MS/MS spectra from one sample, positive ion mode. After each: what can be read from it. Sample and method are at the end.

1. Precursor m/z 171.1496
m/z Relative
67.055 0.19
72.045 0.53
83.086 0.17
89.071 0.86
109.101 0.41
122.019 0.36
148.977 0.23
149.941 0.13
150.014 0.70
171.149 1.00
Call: Tentatively 3-Cyclohexyl-1,1-dimethylurea, CN(C)C(=O)NC1CCCCC1 (C9H18N2O, [M+H]+). Estimated probability 0.60. Retention time: 2.4 min.
Fragment ions: 171.149 = C9H19N2O+ precursor; 109.101 = C8H13+ loss of CH6N2O; 89.071 = C3H9N2O+ loss of C6H10; 83.086 = C6H11+ loss of C3H8N2O; 72.045 = C3H6NO+ loss of C6H13N; 67.055 = C5H7+
Structure candidates for C9H18N2O [M+H]+, most likely first: 3-Cyclohexyl-1,1-dimethylurea, CN(C)C(=O)NC1CCCCC1 0.60; not listed 0.40

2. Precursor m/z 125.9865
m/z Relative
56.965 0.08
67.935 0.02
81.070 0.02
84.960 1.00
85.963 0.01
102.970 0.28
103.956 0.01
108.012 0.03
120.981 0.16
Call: Reads as calcium adduct ion (CaC3H4NO2+). Estimated probability 0.65. Retention time: 1.6 min.

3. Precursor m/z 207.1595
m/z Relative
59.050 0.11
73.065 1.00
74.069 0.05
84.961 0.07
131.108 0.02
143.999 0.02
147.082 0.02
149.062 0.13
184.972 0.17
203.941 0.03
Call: Ion formula probably C10H23O4+. Estimated probability 0.59. Retention time: 2.5 min.
Fragment ions: 73.065 = C4H9O+; 59.050 = C3H7O+
Structure candidates for C10H22O4 [M+H]+, most likely first: COCC(C)OCC(C)OCC(C)O 0.46; not listed 0.54

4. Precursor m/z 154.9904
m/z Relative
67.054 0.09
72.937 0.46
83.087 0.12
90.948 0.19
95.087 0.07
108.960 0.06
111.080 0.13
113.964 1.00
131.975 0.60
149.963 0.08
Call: Likely inorganic or metal-containing ion. Estimated probability 0.80. Retention time: 1.7 min.

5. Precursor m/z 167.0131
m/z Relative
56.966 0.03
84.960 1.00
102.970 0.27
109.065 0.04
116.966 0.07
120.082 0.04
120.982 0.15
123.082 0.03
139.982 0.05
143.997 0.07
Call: Likely inorganic or metal-containing ion. Estimated probability 0.80. Retention time: 1.9 min.

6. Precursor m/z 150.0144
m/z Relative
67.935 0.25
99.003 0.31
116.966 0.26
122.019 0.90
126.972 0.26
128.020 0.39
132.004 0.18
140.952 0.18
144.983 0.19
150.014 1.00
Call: Losses from the precursor: H2O to 132.004, CO to 122.019. Retention time: 2.0 min.

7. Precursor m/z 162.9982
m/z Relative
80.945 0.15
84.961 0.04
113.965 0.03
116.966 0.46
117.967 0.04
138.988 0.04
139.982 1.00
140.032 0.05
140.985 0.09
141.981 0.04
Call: Likely inorganic or metal-containing ion. Estimated probability 0.80. Retention time: 2.2 min.

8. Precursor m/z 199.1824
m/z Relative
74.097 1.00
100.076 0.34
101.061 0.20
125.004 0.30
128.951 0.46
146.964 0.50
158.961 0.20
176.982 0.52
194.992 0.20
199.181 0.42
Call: Likely formula C11H22N2O ([M+H]+, ion C11H23N2O+). Much of the strong signal is not assigned to this ion. Retention time: 1.6 min.

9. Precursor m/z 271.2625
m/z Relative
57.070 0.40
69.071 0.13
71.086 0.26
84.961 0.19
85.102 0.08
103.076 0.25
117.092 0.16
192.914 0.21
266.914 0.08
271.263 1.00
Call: Small ions: 103.076 C5H11O2+, 85.102 C6H13+, 71.086 C5H11+, 69.071 C5H9+, 57.070 C4H9+. Retention time: 1.6 min.

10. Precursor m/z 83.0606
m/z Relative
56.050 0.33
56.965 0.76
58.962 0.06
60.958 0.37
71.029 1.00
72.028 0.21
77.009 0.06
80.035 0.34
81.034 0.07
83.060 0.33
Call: Ion formula probably C4H7N2+. This spectrum alone may not be enough to confirm it. Much of the strong signal is not assigned to this ion. Retention time: 2.1 min.

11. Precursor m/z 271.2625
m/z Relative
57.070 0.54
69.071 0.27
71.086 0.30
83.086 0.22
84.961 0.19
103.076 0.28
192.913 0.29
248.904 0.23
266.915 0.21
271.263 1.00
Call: Small ions: 103.076 C5H11O2+, 83.086 C6H11+, 71.086 C5H11+, 69.071 C5H9+, 57.070 C4H9+. Retention time: 1.9 min.

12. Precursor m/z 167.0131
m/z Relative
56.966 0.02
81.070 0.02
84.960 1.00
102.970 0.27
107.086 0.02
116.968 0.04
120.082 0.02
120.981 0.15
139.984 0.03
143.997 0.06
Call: Likely inorganic or metal-containing ion. Estimated probability 0.80. Retention time: 2.2 min.

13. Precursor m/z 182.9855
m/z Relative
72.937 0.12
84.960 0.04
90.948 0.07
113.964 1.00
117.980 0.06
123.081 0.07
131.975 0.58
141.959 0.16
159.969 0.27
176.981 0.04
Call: Likely inorganic or metal-containing ion. Estimated probability 0.80. Retention time: 2.0 min.

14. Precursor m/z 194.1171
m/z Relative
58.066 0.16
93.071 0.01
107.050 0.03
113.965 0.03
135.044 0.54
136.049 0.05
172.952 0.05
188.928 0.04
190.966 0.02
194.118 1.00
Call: The ion is C11H16NO2+. A better scan would help confirm this. Estimated probability 0.96. Retention time: 2.3 min.
Fragment ions: 194.118 = C11H16NO2+ precursor; 135.044 = C8H7O2+ loss of C3H9N; 107.050 = C7H7O+ loss of C4H9NO; 58.066 = C3H8N+

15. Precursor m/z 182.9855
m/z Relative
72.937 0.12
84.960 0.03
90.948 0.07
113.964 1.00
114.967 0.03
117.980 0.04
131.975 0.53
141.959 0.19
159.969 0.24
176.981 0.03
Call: Likely inorganic or metal-containing ion. Estimated probability 0.80. Retention time: 1.7 min.

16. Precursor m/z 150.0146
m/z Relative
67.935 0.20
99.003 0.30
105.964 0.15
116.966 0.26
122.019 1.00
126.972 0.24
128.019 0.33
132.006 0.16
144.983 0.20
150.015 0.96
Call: Losses from the precursor: CO to 122.019. Retention time: 1.7 min.

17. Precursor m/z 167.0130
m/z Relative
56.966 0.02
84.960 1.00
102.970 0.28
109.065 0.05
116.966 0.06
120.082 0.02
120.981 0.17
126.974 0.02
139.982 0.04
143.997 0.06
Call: Likely inorganic or metal-containing ion. Estimated probability 0.80. Retention time: 2.0 min.

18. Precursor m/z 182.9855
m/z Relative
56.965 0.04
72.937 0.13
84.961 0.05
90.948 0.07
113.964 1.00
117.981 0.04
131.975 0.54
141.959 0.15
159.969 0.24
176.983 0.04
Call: Likely inorganic or metal-containing ion. Estimated probability 0.80. Retention time: 2.2 min.

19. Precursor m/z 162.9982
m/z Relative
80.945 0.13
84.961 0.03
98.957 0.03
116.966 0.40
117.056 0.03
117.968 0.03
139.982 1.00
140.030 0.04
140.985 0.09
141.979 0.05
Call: Likely inorganic or metal-containing ion. Estimated probability 0.80. Retention time: 1.6 min.

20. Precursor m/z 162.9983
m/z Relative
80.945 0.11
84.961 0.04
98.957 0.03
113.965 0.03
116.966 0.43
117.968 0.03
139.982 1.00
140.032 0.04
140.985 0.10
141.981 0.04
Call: Likely inorganic or metal-containing ion. Estimated probability 0.80. Retention time: 2.0 min.

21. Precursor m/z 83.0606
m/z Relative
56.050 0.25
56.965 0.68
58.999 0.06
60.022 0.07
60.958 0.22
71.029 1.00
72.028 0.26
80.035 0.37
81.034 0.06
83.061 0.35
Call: Ion formula probably C4H7N2+. This spectrum alone may not be enough to confirm it. Much of the strong signal is not assigned to this ion. Retention time: 1.6 min.

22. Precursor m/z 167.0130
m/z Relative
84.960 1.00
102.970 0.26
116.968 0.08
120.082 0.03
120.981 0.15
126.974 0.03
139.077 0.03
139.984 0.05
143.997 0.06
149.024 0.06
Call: Likely inorganic or metal-containing ion. Estimated probability 0.80. Retention time: 1.7 min.

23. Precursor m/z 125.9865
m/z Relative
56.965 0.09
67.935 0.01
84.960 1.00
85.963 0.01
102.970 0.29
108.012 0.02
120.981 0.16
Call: Reads as calcium adduct ion (CaC3H4NO2+). Estimated probability 0.65. Retention time: 1.9 min.

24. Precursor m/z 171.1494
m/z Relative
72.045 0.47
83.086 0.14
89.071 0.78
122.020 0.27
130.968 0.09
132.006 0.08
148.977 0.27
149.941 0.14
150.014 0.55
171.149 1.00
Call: Tentatively 3-Cyclohexyl-1,1-dimethylurea, CN(C)C(=O)NC1CCCCC1 (C9H18N2O, [M+H]+). Retention time: 1.8 min.

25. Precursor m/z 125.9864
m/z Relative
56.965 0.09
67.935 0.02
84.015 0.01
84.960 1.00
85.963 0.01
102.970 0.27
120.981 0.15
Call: Reads as calcium adduct ion (CaC3H4NO2+). Estimated probability 0.65. Retention time: 2.3 min.

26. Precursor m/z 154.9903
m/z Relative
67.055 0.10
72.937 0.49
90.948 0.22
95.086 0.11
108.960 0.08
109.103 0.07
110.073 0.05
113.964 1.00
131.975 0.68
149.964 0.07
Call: Likely inorganic or metal-containing ion. Estimated probability 0.80. Retention time: 1.9 min.

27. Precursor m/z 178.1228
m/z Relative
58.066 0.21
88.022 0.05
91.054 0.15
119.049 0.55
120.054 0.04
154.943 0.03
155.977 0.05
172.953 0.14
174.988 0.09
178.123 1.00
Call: The ion is C11H16NO+. A better scan would help confirm this. Estimated probability 0.97. Retention time: 2.5 min.
Fragment ions: 178.123 = C11H16NO+ precursor; 119.049 = C8H7O+ loss of C3H9N; 91.054 = C7H7+ loss of C4H9NO; 58.066 = C3H8N+
Structure candidates for C11H16NO [M]+, most likely first: (2-formylphenyl)methyl-trimethylazanium, C[N+](C)(C)Cc1ccccc1C=O 0.25; (3-formylphenyl)methyl-trimethylazanium, C[N+](C)(C)Cc1cccc(C=O)c1 0.20; trimethyl(phenacyl)azanium, C[N+](C)(C)CC(=O)c1ccccc1 0.09; not listed 0.46

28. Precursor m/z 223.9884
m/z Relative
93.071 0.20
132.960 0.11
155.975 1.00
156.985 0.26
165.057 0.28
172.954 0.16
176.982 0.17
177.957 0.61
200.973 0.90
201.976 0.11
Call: Likely inorganic or metal-containing ion. Estimated probability 0.80. Retention time: 1.6 min.

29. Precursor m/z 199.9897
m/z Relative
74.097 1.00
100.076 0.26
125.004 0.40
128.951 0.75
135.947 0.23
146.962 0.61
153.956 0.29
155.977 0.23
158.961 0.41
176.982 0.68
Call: Likely inorganic or metal-containing ion. Estimated probability 0.80. Retention time: 1.8 min.

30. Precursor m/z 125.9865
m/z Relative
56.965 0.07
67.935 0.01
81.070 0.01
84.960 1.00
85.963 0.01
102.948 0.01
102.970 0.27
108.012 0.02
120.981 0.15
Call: Reads as calcium adduct ion (CaC3H4NO2+). Estimated probability 0.65. Retention time: 1.7 min.

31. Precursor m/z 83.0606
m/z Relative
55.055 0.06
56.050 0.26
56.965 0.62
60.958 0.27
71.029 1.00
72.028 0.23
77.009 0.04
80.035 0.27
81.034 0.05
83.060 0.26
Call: Ion formula probably C4H7N2+. This spectrum alone may not be enough to confirm it. Much of the strong signal is not assigned to this ion. Retention time: 2.0 min.

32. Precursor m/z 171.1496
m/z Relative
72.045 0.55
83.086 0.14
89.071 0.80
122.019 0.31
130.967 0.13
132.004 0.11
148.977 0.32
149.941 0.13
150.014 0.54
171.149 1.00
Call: Tentatively 3-Cyclohexyl-1,1-dimethylurea, CN(C)C(=O)NC1CCCCC1 (C9H18N2O, [M+H]+). Retention time: 2.0 min.

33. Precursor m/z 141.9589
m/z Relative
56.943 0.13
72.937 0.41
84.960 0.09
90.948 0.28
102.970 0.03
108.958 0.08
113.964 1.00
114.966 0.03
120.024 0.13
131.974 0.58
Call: Likely inorganic or metal-containing ion. Estimated probability 0.80. Retention time: 1.5 min.

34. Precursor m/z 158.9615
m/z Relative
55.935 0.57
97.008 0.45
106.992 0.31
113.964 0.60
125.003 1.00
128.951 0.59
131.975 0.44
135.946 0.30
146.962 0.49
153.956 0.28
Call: Likely inorganic or metal-containing ion. Estimated probability 0.80. Retention time: 1.8 min.

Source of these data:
Source: Mus musculus
Instrument: Q-Exactive
Preparation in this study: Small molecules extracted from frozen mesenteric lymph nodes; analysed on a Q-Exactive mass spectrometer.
Sample: treatment: IHH exposure in chamber; material: mesenteric lymph node; medium: high-fat diet; latitude and longitude as deposited: 32.84 N, 117.26 W; genotype: LDLR knockout; time: 6 weeks
Dataset: Mouse Mesenteric Lymph Node Metabolites
